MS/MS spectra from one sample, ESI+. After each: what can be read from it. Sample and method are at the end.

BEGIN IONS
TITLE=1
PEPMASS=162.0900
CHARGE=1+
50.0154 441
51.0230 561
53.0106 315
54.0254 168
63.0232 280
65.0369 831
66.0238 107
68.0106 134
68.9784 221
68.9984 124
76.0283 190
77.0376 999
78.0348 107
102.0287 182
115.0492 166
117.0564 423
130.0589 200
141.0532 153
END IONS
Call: C10H12NO+; most likely C10H11NO as [M+H]+. No structure assigned. RT 1.6 min.
Annotated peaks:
- m/z 78.0348 C5H4N+ loss of C5H8O
- m/z 77.0376 C6H5+ loss of C4H7NO
- m/z 65.0369 C5H5+ loss of C5H7NO
- m/z 63.0232 C5H3+ loss of C5H9NO
- m/z 51.0230 C4H3+
Candidates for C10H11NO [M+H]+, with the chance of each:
- 5-Acryloyl-2,3-dihydro-1H-pyrrolizine, C=CC(=O)c1ccc2n1CCC2 0.10
- other 0.90

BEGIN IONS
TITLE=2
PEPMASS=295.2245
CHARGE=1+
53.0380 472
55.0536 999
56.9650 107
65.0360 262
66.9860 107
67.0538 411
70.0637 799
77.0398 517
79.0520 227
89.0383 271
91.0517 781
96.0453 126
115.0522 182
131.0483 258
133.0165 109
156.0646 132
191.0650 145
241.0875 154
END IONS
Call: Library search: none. No confident formula. By mass alone: 70.0637 C4H8N+, 55.0536 C4H7+. RT 1.7 min.

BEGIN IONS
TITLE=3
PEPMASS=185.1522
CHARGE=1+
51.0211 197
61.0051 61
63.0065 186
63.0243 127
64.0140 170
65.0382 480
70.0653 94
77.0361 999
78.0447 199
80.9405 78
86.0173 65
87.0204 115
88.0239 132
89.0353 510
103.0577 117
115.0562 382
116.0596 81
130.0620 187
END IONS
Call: Ion formula probably C11H21O2+. Much of the strong signal is not assigned to this ion. RT 1.6 min.

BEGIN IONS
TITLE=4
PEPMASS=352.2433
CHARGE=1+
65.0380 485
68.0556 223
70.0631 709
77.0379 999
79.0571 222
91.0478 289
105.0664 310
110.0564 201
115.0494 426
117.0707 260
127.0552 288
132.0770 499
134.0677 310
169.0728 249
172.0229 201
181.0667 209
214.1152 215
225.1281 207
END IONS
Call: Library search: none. No confident formula. RT 1.6 min.

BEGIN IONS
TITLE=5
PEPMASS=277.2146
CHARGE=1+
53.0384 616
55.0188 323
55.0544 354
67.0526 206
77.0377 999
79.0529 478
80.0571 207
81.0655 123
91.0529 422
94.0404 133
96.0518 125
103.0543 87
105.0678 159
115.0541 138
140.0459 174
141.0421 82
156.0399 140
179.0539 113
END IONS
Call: C18H29O2+; most likely C18H28O2 as [M+H]+. No structure assigned. RT 1.7 min.
Annotated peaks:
- m/z 115.0541 C9H7+
- m/z 103.0543 C8H7+
- m/z 91.0529 C7H7+
- m/z 79.0529 C6H7+
- m/z 77.0377 C6H5+
- m/z 67.0526 C5H7+
- m/z 55.0544 C4H7+
- m/z 55.0188 C3H3O+
- m/z 53.0384 C4H5+

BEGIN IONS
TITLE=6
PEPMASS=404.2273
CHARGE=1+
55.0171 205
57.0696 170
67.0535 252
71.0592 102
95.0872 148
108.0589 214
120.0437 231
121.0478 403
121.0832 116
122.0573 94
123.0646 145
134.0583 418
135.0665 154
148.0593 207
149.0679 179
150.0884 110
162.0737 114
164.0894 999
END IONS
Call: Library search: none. No confident formula. By mass alone: 71.0592 C3H7N2+, 57.0696 C4H9+, 55.0171 C3H3O+. RT 1.6 min.

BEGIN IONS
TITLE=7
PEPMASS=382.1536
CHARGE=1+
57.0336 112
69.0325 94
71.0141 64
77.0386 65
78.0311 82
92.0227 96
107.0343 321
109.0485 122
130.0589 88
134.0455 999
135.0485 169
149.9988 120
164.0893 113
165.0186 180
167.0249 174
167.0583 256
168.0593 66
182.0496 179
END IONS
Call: [M+H]+ of C16H23N5O4S; best candidate, uncertain: CSc1nc(NCC=C(C)C)c2ncn(C3OC(CO)C(O)C3O)c2n1. RT 1.6 min.
Annotated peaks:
- m/z 182.0496 C6H8N5S+
- m/z 165.0186 C8H5O4+
- m/z 109.0485 C3H9O4+
- m/z 92.0227 C4H2N3+
- m/z 77.0386 C6H5+
- m/z 71.0141 C3H3O2+
- m/z 69.0325 C4H5O+
- m/z 57.0336 C3H5O+
Candidates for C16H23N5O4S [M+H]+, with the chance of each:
- CSc1nc(NCC=C(C)C)c2ncn(C3OC(CO)C(O)C3O)c2n1 0.58
- other 0.42

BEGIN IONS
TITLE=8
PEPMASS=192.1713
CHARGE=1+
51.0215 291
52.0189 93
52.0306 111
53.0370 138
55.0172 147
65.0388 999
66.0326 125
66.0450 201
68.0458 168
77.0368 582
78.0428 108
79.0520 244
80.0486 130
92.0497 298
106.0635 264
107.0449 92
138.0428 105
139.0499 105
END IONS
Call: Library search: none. No confident formula. RT 1.6 min.

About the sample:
Source: Antarctic bacteria
Instrument: Agilent QTOF
Study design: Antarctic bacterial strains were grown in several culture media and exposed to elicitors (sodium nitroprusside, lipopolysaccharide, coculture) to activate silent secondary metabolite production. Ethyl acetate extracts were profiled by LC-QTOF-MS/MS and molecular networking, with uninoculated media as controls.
Sample metadata: medium: IMA; treatment: lipopolysaccharide (LPS)
Study: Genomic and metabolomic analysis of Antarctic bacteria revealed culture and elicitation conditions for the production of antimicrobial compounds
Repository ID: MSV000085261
